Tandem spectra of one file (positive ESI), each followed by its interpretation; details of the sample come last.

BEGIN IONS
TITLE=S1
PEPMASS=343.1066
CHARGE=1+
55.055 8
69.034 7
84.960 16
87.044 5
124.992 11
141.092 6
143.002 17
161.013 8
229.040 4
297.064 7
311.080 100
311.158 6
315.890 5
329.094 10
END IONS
Precursor loses CH4O to 311.080. Small ions: 87.044 C4H7O2+, 69.034 C4H5O+, 55.055 C4H7+. No formula scored well. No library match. The spectrum may be mixed. tR 12.8 min. Collision energy 32.

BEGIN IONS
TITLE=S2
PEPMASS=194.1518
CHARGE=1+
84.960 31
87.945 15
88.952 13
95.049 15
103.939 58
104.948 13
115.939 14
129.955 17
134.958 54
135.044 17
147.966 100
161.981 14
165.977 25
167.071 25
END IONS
Ion formula C10H21NNaO+; adduct and structure open. This ion alone may not settle the call. Much of the strong signal is not assigned to this ion. tR 12.8 min. Collision energy 32.

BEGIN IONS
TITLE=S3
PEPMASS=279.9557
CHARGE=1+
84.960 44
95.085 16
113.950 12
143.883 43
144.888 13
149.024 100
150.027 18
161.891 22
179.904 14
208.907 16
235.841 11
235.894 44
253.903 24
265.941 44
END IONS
Likely inorganic or metal-containing ion. Estimated probability 0.80. tR 12.9 min. Collision energy 32.

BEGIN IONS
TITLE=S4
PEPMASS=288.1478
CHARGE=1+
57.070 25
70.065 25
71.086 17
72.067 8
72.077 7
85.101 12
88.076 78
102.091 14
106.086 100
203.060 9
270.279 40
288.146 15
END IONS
Small ions: 106.086 C4H12NO2+, 102.091 C5H12NO+, 88.076 C4H10NO+, 85.101 C6H13+, 71.086 C5H11+, 70.065 C4H8N+, 57.070 C4H9+. Often a marker: 70.065 (proline immonium); isomers are possible. No formula scored well. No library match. The spectrum may be mixed. tR 12.8 min. Collision energy 32.

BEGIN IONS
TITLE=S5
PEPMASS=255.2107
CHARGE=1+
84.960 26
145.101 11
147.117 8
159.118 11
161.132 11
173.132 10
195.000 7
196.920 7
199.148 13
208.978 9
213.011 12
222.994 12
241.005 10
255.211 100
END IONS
Ion formula C19H27+; adduct and structure open. This ion alone may not settle the call. The spectrum may be mixed. tR 12.7 min. Collision energy 32.

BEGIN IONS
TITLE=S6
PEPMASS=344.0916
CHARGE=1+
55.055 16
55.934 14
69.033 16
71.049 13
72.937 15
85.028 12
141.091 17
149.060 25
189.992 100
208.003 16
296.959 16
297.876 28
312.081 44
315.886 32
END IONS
Small ions: 141.091 C8H13O2+, 85.028 C4H5O2+, 71.049 C4H7O+, 69.033 C4H5O+. No formula scored well. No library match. tR 12.8 min. Collision energy 32.

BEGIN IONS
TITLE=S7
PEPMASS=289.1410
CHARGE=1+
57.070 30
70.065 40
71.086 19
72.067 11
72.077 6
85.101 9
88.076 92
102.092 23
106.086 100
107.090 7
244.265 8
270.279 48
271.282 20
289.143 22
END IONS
Small ions: 106.086 C4H12NO2+, 102.092 C5H12NO+, 88.076 C4H10NO+, 85.101 C6H13+, 71.086 C5H11+, 70.065 C4H8N+, 57.070 C4H9+. Often a marker: 70.065 (proline immonium); isomers are possible. No formula scored well. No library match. The spectrum may be mixed. tR 12.7 min. Collision energy 32.

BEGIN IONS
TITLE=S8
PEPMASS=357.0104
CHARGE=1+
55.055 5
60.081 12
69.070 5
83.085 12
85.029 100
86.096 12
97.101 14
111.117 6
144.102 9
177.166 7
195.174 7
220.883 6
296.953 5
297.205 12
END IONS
Likely inorganic or metal-containing ion. A better scan would help confirm this. Estimated probability 0.78. The spectrum may be mixed. tR 12.6 min. Collision energy 32.

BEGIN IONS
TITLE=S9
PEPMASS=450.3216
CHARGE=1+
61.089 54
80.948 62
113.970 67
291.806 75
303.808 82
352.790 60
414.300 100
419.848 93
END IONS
Ion C26H44NO5+, likely [M+H]+ of C26H43NO5; structure open. Much of the strong signal is not assigned to this ion. tR 12.7 min. Collision energy 32.

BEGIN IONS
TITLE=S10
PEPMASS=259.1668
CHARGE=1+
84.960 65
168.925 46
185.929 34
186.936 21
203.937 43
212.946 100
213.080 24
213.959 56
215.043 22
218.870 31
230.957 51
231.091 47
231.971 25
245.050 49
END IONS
No formula scored well. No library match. The spectrum may be mixed. tR 12.7 min. Collision energy 32.

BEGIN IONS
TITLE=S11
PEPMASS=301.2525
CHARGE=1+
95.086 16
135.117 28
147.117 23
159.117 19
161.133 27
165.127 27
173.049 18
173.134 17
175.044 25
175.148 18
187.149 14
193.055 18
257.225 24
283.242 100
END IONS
Precursor loses H2O to 283.242. Formula candidates: C21H33O+, score 0.94. If C21H33O+: fragments: 283.242 C21H31+, 187.149 C14H19+, 175.148 C13H19+, 173.134 C13H17+, 165.127 C11H17O+, 161.133 C12H17+, 159.117 C12H15+, 147.117 C11H15+, 135.117 C10H15+, 95.086 C7H11+. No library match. tR 12.7 min. Collision energy 32.

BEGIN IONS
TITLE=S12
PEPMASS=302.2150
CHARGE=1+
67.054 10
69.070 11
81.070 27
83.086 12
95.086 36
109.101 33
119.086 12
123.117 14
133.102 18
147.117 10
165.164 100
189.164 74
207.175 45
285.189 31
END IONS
Tentative composition C16H32NO2S+. Estimated probability 0.81. tR 12.8 min. Collision energy 32.
Peak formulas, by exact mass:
- 285.189 C16H29O2S+
- 207.175 C14H23O+
- 189.164 C14H21+
- 165.164 C12H21+
- 147.117 C11H15+
- 133.102 C10H13+
- 123.117 C9H15+
- 119.086 C9H11+
- 109.101 C8H13+
- 95.086 C7H11+
- 83.086 C6H11+
- 81.070 C6H9+
- 69.070 C5H9+
- 67.054 C5H7+

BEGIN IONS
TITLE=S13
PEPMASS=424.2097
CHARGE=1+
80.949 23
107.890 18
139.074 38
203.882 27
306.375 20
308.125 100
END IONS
No formula scored well. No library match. tR 12.8 min. Collision energy 32.

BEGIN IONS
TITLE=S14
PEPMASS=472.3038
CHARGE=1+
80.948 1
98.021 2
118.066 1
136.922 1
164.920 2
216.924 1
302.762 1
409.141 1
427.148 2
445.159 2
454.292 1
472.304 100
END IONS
Ion formula C26H43NNaO5+; adduct and structure open. This ion alone may not settle the call. tR 12.7 min. Collision energy 32.

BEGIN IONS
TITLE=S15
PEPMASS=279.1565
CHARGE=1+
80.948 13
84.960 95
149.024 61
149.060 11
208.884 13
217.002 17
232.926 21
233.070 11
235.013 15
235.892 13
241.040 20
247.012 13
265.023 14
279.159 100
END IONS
No formula scored well. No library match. The spectrum may be mixed. tR 12.7 min. Collision energy 32.

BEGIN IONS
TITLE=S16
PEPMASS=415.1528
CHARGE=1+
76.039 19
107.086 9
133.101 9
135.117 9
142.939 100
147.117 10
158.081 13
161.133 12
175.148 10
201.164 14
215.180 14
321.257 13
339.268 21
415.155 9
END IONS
Small ions: 161.133 C12H17+, 158.081 C7H12NO3+, 147.117 C11H15+, 135.117 C10H15+, 133.101 C10H13+, 107.086 C8H11+, 76.039 C2H6NO2+. No formula scored well. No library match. The spectrum may be mixed. tR 12.7 min. Collision energy 32.

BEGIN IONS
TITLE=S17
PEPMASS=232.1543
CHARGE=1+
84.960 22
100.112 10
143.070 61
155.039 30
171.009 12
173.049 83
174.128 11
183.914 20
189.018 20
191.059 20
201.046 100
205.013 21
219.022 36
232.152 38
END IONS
Small ions: 143.070 C7H11O3+, 100.112 C6H14N+. No formula scored well. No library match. tR 12.8 min. Collision energy 32.

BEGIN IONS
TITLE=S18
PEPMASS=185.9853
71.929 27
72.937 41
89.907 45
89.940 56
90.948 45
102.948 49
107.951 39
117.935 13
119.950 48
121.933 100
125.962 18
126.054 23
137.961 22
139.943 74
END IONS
Likely inorganic or metal-containing ion. Estimated probability 0.80. The spectrum may be mixed. tR 12.8 min. Collision energy 32.

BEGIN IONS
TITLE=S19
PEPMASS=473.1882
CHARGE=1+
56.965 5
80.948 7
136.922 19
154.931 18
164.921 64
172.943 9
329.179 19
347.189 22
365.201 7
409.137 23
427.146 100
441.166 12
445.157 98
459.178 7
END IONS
Precursor loses C2H4 to 445.157, C2H6O to 427.146. No formula scored well. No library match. The spectrum may be mixed. tR 12.7 min. Collision energy 32.

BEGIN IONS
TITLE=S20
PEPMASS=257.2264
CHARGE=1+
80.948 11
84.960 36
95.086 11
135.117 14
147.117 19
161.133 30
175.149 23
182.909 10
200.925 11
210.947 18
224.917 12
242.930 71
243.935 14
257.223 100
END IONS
Small ions: 161.133 C12H17+, 147.117 C11H15+, 135.117 C10H15+, 95.086 C7H11+. No formula scored well. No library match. The spectrum may be mixed. tR 12.7 min. Collision energy 32.

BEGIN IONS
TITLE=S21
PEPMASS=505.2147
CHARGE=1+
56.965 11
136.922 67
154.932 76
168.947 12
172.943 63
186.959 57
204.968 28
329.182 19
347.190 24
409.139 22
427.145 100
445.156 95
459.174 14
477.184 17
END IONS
Precursor loses C2H4 to 477.184, C2H6O to 459.174, C6H8O6 to 329.182. No formula scored well. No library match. tR 12.7 min. Collision energy 32.

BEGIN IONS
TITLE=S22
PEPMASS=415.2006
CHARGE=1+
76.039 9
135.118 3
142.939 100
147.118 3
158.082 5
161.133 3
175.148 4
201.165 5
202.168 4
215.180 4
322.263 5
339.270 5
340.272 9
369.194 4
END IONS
Small ions: 158.082 C7H12NO3+, 76.039 C2H6NO2+. No formula scored well. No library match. The spectrum may be mixed. tR 12.7 min. Collision energy 32.

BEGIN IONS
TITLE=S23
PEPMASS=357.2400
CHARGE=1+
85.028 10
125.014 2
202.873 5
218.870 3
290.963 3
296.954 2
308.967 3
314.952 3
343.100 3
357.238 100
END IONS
Ion formula C21H34NaO3+; adduct and structure open. This ion alone may not settle the call. tR 12.7 min. Collision energy 32.

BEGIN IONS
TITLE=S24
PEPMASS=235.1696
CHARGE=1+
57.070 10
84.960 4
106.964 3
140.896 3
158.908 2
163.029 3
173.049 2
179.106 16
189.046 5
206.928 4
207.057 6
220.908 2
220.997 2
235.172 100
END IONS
Precursor loses C4H8 to 179.106. Small ions: 57.070 C4H9+. No formula scored well. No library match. The spectrum may be mixed. tR 12.7 min. Collision energy 32.

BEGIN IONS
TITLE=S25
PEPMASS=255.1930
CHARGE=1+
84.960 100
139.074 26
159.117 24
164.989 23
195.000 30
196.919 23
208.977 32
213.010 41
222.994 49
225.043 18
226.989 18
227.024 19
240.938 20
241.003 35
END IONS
No formula scored well. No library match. The spectrum may be mixed. tR 12.7 min. Collision energy 32.

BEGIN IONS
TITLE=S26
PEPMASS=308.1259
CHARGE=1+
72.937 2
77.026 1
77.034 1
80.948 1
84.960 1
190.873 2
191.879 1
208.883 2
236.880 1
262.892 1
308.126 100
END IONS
Ion formula C17H19NNaO3+; adduct and structure open. This ion alone may not settle the call. tR 12.8 min. Collision energy 32.

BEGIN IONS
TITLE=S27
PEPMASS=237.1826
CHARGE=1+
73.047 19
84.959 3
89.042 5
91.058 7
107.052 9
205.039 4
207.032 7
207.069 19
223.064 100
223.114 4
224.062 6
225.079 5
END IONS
Likely siloxane background ion. Estimated probability 0.95. The spectrum may be mixed. tR 12.7 min. Collision energy 32.

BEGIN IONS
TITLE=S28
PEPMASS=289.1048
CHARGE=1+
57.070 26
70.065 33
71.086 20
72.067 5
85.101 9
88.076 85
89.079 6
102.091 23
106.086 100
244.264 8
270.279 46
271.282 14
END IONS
Small ions: 106.086 C4H12NO2+, 102.091 C5H12NO+, 88.076 C4H10NO+, 85.101 C6H13+, 71.086 C5H11+, 70.065 C4H8N+, 57.070 C4H9+. Often a marker: 70.065 (proline immonium); isomers are possible. No formula scored well. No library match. The spectrum may be mixed. tR 12.7 min. Collision energy 32.

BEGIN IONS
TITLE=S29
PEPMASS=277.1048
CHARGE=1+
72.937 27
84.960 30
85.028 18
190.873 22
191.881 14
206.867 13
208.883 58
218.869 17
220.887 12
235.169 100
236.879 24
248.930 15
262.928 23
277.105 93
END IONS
Small ions: 85.028 C4H5O2+. No formula scored well. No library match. The spectrum may be mixed. tR 12.8 min. Collision energy 32.

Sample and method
Source: Homo sapiens
MS platform: Thermo Q Exactive HF-X Orbitrap
Run details: run type: standard; material: NIST SRM 1950 blood plasma; chromatography: Reversed phase; Acquity UPLC HSS T3 C18 (100 x 2.1mm, 1.8um)
Dataset: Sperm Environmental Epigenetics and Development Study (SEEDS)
